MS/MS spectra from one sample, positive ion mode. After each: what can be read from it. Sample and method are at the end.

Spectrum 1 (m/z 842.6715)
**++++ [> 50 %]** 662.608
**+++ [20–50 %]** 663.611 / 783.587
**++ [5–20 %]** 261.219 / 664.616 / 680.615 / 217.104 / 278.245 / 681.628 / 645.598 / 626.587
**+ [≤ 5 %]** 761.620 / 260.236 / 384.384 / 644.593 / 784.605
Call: C48H92NO10+; most likely C48H91NO10 as [M+H]+. No structure assigned. Confidence 0.74. RT = 10.3 min.
Fragment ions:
  260.236 C18H30N+
  384.384 C24H50NO2+
  645.598 C46H77O+
  662.608 C42H80NO4+
  680.615 C42H82NO5+

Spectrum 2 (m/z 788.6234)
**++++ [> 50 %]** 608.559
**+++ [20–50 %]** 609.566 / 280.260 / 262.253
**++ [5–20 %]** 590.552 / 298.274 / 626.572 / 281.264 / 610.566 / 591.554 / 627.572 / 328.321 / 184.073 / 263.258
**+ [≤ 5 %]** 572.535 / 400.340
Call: Tentatively the lipid HexCer 38:1;O4 (C44H85NO10, [M+H]+). Confidence 0.61. RT = 10.3 min.
Fragment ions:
  262.253 C18H32N+
  298.274 C18H36NO2+
  328.321 C20H42NO2+
  590.552 C38H72NO3+
  608.559 C38H74NO4+
  626.572 C38H76NO5+
  627.572 C42H75O3+

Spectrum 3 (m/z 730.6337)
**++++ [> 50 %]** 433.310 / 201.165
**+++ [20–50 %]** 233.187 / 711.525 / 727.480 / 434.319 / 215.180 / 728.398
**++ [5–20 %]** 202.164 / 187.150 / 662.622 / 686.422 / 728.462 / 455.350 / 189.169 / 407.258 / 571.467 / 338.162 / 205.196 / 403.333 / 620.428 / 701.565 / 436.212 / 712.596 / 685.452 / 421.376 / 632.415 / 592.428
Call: Ion formula probably C46H84NO5+. Some main peaks are unassigned, so the spectrum may be mixed. RT = 11.5 min

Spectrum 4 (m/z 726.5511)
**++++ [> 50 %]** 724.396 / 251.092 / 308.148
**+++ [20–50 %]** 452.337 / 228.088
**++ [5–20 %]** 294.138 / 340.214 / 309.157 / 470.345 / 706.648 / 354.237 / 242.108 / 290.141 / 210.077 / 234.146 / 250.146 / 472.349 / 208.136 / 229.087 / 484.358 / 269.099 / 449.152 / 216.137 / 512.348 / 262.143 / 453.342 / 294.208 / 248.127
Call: Ion formula probably C41H76NO9+. A better scan would help confirm this. Confidence 0.80. RT = 10.4 min.
Fragment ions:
  242.108 C19H14+•
  251.092 C13H15O5+
  262.143 C15H20NO3+
  308.148 C16H22NO5+
  309.157 C16H23NO5+•
  452.337 C26H46NO5+
  470.345 C26H48NO6+

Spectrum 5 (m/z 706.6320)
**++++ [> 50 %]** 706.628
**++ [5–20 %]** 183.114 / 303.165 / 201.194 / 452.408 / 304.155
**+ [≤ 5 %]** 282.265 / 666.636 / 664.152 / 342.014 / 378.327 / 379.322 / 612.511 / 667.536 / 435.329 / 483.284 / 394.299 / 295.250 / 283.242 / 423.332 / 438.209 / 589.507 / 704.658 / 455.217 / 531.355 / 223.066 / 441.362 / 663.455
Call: Composition C42H85NNaO5+; not identified further. This ion alone may not settle the call. RT = 11.6 min

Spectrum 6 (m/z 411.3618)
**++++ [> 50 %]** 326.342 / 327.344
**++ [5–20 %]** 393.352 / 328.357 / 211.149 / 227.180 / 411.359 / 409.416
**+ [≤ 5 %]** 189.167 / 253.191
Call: Composition C29H47O+; not identified further. A better scan would help confirm this. Some main peaks are unassigned, so the spectrum may be mixed. RT = 10.5 min

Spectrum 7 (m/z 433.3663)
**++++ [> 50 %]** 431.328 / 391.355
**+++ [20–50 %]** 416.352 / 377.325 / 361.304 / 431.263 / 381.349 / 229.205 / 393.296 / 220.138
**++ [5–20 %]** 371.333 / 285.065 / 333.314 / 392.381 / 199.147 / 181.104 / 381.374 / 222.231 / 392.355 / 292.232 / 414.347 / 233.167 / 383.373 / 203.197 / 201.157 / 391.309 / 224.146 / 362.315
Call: Ion formula probably C28H49O3+. A better scan would help confirm this. RT = 9.8 min

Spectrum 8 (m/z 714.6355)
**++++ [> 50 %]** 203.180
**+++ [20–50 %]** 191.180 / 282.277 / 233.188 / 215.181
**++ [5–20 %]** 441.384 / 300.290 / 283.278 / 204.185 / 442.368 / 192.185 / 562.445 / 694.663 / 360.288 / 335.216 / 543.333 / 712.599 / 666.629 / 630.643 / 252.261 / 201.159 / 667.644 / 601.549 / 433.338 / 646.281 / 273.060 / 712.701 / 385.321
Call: Ion formula probably C46H84NO4+. A better scan would help confirm this. Confidence 0.74. RT = 11.6 min.
Fragment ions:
  191.180 C14H23+
  203.180 C15H23+
  300.290 C18H38NO2+
  360.288 C23H38NO2+
  442.368 C29H48NO2+

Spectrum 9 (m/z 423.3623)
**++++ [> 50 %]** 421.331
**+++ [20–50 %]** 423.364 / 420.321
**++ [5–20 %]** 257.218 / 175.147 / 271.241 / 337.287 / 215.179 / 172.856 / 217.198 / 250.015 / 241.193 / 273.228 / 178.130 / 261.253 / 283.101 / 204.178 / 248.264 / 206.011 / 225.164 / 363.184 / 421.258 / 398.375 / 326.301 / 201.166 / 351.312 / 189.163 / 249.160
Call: Ion formula probably C30H47O+. A better scan would help confirm this. Some main peaks are unassigned, so the spectrum may be mixed. RT = 10.1 min

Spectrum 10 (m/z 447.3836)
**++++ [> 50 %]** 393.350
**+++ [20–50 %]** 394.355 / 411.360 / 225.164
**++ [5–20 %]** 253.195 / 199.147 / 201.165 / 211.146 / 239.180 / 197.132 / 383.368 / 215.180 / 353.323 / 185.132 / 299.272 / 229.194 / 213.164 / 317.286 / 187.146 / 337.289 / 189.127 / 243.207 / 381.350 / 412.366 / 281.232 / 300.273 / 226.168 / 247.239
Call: C29H51O3+; most likely C29H50O3 as [M+H]+. No structure assigned. Confidence 0.88. RT = 10.5 min.
Fragment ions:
  185.132 C14H17+
  189.127 C13H17O+
  197.132 C15H17+
  199.147 C15H19+
  213.164 C16H21+
  215.180 C16H23+
  225.164 C17H21+
  229.194 C17H25+
  239.180 C18H23+
  299.272 C22H35+
  381.350 C28H45+ loss of CH6O3
  383.368 C28H47+ loss of CH2O2 + H2O
  393.350 C29H45+ loss of 3 H2O
  411.360 C29H47O+ loss of 2 H2O

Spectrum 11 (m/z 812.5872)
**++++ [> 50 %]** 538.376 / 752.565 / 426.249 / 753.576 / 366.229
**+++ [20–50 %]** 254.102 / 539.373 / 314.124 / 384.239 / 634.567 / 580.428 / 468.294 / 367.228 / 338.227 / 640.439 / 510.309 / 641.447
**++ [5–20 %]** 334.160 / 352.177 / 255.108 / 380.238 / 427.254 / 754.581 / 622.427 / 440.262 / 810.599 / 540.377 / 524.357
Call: Ion formula probably C45H82NO11+. Confidence 0.54. RT = 10.3 min.
Fragment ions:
  254.102 C12H16NO5+
  314.124 C14H20NO7+
  334.160 C25H20N+
  367.228 C24H31O3+
  380.238 C28H30N+
  384.239 C20H34NO6+
  426.249 C22H36NO7+
  440.262 C23H38NO7+
  468.294 C25H42NO7+
  524.357 C29H50NO7+
  538.376 C30H52NO7+
  634.567 C44H74O2+•
  640.439 C35H62NO9+
  641.447 C35H63NO9+•
  752.565 C43H78NO9+ loss of C2H4O2
  753.576 C43H79NO9+•

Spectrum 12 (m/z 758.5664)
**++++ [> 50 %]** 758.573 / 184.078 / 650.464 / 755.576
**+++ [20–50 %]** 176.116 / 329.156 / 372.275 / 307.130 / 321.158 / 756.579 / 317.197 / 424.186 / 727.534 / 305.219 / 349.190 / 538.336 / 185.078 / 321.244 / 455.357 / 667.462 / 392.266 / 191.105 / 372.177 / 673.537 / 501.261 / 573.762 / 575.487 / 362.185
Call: Composition C42H81NO8P+; not identified further. A better scan would help confirm this. RT = 11.8 min

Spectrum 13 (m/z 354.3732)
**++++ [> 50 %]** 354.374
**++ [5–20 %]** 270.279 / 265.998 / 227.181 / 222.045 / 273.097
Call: Ion formula probably C23H48NO+. RT = 10.1 min

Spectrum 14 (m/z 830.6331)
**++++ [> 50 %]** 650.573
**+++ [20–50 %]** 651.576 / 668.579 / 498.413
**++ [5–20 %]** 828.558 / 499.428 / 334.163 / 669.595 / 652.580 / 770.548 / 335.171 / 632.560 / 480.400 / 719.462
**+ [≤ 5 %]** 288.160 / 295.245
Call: Tentatively the lipid HexCer 40:2;O5 (C46H87NO11, [M+H]+). Confidence 0.79. RT = 10.2 min.
Fragment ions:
  288.160 C17H22NO3+
  334.163 C18H24NO5+
  335.171 C15H27O8+
  498.413 C29H56NO5+
  632.560 C40H74NO4+
  650.573 C40H76NO5+
  668.579 C40H78NO6+

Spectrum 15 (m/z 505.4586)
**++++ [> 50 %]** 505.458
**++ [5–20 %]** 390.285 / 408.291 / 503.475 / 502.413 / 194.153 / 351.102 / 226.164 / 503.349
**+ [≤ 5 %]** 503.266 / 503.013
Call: Ion formula probably C31H62NaO3+. This ion alone may not settle the call. RT = 11.5 min

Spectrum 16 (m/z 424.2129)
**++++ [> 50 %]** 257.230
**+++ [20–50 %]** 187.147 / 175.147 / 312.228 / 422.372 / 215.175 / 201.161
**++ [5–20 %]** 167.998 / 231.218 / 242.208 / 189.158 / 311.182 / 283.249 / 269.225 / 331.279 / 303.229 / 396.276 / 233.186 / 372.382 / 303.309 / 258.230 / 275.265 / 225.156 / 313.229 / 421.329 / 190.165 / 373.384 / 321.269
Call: Ion formula probably C25H30NO5+. A better scan would help confirm this. Some main peaks are unassigned, so the spectrum may be mixed. RT = 10.1 min

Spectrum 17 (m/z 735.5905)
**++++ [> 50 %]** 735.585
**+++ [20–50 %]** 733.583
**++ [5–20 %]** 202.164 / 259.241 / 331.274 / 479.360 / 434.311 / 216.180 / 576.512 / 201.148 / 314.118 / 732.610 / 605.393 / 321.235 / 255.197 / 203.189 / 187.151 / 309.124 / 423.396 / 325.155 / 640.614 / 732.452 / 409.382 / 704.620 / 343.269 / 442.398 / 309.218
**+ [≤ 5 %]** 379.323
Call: Ion formula probably C46H80NaO5+. This ion alone may not settle the call. RT = 11.4 min

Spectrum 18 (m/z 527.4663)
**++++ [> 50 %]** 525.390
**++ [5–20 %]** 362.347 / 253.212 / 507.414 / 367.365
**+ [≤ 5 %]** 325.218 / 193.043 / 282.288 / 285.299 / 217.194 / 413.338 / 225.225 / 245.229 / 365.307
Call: Ion formula probably C32H63O5+. A better scan would help confirm this. Some main peaks are unassigned, so the spectrum may be mixed. RT = 9.7 min

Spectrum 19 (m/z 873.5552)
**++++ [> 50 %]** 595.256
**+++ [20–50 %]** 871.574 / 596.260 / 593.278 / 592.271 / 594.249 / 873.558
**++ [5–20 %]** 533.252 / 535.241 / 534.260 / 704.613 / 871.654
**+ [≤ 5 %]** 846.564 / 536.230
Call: Ion formula probably C54H73N4O6+. A better scan would help confirm this. Confidence 0.73. RT = 10.6 min.
Candidates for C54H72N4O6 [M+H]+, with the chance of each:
  12% CCC1=C(C)c2cc3[nH]c(cc4nc(c5c6[nH]c(cc1n2)c(C)c6C(=O)C5C(=O)OC)C(CCC(=O)OCC=C(C)CCCC(C)CCCC(C)CCCC(C)C)C4C)c(C)c3C=O
  88% something else
Fragment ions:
  534.260 C30H36N3O6+
  592.271 C37H38NO6+
  593.278 C37H39NO6+•
  594.249 C34H34N4O6+•
  595.256 C34H35N4O6+
  873.558 precursor

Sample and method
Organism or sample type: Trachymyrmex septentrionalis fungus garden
Mass spectrometer: maXis
Material: fungus garden
Method: C18 reversed phase, ESI, maXis Q-TOF
Extract: dichloromethane/methanol
Study: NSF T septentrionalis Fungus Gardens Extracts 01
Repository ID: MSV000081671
